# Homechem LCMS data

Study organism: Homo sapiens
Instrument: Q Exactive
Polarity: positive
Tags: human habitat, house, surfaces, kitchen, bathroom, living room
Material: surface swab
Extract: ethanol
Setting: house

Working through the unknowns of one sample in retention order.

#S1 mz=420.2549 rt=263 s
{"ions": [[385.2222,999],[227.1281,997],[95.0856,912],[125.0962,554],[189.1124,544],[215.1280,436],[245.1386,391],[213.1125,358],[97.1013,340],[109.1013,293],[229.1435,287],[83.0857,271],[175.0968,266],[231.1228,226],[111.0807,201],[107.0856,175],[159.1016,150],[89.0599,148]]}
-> By mass alone: 159.1016 C8H15O3+, 125.0962 C8H13O+, 111.0807 C7H11O+, 109.1013 C8H13+, 107.0856 C8H11+, 97.1013 C7H13+, 95.0856 C7H11+, 89.0599 C4H9O2+, 83.0857 C6H11+.

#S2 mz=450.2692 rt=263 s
{"ions": [[227.1281,999,"C12H19O4+"],[125.0962,675,"C8H13O+"],[189.1126,491,"C9H17O4+"],[89.0598,414,"C4H9O2+"],[415.2337,414,"C21H35O8+ (H2O + NH3 lost)"],[245.1392,387,"C12H21O5+"],[97.1015,350,"C7H13+"],[133.0860,207,"C6H13O3+"],[107.0856,194,"C8H11+"],[432.2442,178],[397.2227,165,"C21H33O7+ (2 H2O + NH3 lost)"],[81.0702,158,"C6H9+"],[87.0445,147,"C4H7O2+"],[109.1012,122,"C8H13+"],[109.0649,114,"C7H9O+"],[153.0911,111,"C9H13O2+"],[137.0963,104,"C9H13O+"],[99.0440,99,"C5H7O2+"]]}
-> Best ion formula, uncertain: C21H40NO9+.

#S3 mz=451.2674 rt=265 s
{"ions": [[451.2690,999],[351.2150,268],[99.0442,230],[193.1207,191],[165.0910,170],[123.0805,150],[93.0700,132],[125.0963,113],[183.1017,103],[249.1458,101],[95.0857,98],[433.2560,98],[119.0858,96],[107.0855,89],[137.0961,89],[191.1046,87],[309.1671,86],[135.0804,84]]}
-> Precursor loses H2O to 433.2560. Tentative formulas, best first: C23H40NaO7+, score 0.59. If right, neutral C23H40O7, [M+Na]+. If C23H40NaO7+: fragments: 433.2560 C23H38NaO6+, 351.2150 C18H32NaO5+, 309.1671 C15H26NaO5+, 249.1458 C13H22NaO3+, 193.1207 C10H18NaO2+, 191.1046 C10H16NaO2+, 183.1017 C10H15O3+, 165.0910 C10H13O2+, 137.0961 C9H13O+, 135.0804 C9H11O+, 125.0963 C8H13O+, 123.0805 C8H11O+, 119.0858 C9H11+, 107.0855 C8H11+, 99.0442 C5H7O2+, 95.0857 C7H11+, 93.0700 C7H9+.

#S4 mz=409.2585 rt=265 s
{"ions": [[101.0599,999,"C5H9O2+"],[409.2569,653,"C23H37O6+ (precursor)"],[125.0962,180,"C8H13O+"],[127.1118,174,"C8H15O+"],[95.0856,161,"C7H11+"],[99.0442,156,"C5H7O2+"],[123.0805,141,"C8H11O+"],[109.0649,140,"C7H9O+"],[83.0493,139,"C5H7O+"],[107.0856,135,"C8H11+"],[93.0701,117,"C7H9+"],[153.0914,110,"C9H13O2+"],[137.0961,108,"C9H13O+"],[109.1013,103,"C8H13+"],[81.0702,101,"C6H9+"],[119.0858,100,"C9H11+"],[149.0964,100,"C10H13O+"],[155.1066,96,"C9H15O2+"]]}
-> Best ion formula, uncertain: C23H37O6+. The call may need more than this one scan.

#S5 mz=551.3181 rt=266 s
{"ions": [[551.3177,999,"C28H48NaO9+ (precursor)"],[335.1832,394,"C17H28NaO5+"],[533.3057,120],[191.1046,114,"C10H16NaO2+"],[125.0962,110,"C8H13O+"],[251.1242,110],[435.2331,107],[409.2212,93],[249.1470,93,"C13H22NaO3+"],[393.2256,89,"C20H34NaO6+"],[349.1997,86,"C18H30NaO5+"],[165.0897,81,"C8H14NaO2+"],[93.0700,78,"C7H9+"],[451.2675,75,"C23H40NaO7+"],[107.0855,74,"C8H11+"],[493.2778,72,"C25H42NaO8+ (C3H6O lost)"],[95.0493,71,"C6H7O+"],[123.0419,70,"C5H8NaO2+"]]}
-> Best ion formula, uncertain: C28H48NaO9+. This scan alone may not settle the call.

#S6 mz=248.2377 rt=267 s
{"ions": [[248.2375,999,"C17H30N+ (precursor)"],[91.0543,738,"C7H7+"],[156.1749,366,"C10H22N+ (C7H8 lost)"]]}
-> Tentatively Benzyl-dimethyl-octylammonium, CCCCCCCC[N+](C)(C)Cc1ccccc1 (C17H30N, [M]+).
Possible structures for C17H30N [M]+ (probability): 0.64 Benzyl-dimethyl-octylammonium, CCCCCCCC[N+](C)(C)Cc1ccccc1; 0.36 not listed

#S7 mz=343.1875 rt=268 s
{"ions": [[98.9843,999,"H4O4P+"],[243.0996,661,"C8H20O6P+"],[143.0105,607,"C2H8O5P+"],[101.0962,421,"C6H13O+"],[83.0857,384,"C6H11+"],[124.9999,287,"C2H6O4P+"],[199.0735,194,"C6H16O5P+"],[95.0856,192,"C7H11+"],[343.1906,192,"C14H32O7P+ (precursor)"],[109.1013,173,"C8H13+"],[107.0855,162,"C8H11+"],[119.0857,141,"C9H11+"],[81.0701,140,"C6H9+"],[159.1173,139,"C12H15+"],[145.1013,129,"C11H13+"],[93.0700,125,"C7H9+"],[147.1169,124,"C11H15+"],[133.1009,123,"C10H13+"]]}
-> Tentatively bis(2-butoxyethyl) 2-hydroxyethyl phosphate, CCCCOCCOP(=O)(OCCO)OCCOCCCC (C14H31O7P, [M+H]+).
Possible structures for C14H31O7P [M+H]+ (probability): 0.56 bis(2-butoxyethyl) 2-hydroxyethyl phosphate, CCCCOCCOP(=O)(OCCO)OCCOCCCC; 0.05 CCCCOCCOCCOP(=O)(O)OCCOCCCC (in silico); 0.39 not listed

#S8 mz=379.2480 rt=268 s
{"ions": [[379.2469,999,"C22H35O5+ (precursor)"],[209.1174,192,"C12H17O3+"],[251.1257,113],[125.0962,110,"C8H13O+"],[93.0701,84,"C7H9+"],[121.1012,84,"C9H13+"],[107.0856,73,"C8H11+"],[191.1061,71,"C12H15O2+"],[95.0856,70,"C7H11+"],[125.0598,68,"C7H9O2+"],[163.1118,64,"C11H15O+"],[133.1012,64,"C10H13+"],[109.0648,63,"C7H9O+"],[149.0961,62,"C10H13O+"],[361.2375,62,"C22H33O4+ (H2O lost)"],[127.1117,61,"C8H15O+"],[99.0441,57,"C5H7O2+"],[81.0700,51,"C6H9+"]]}
-> Ion C22H35O5+, likely [M+H]+ of C22H34O5; structure open.
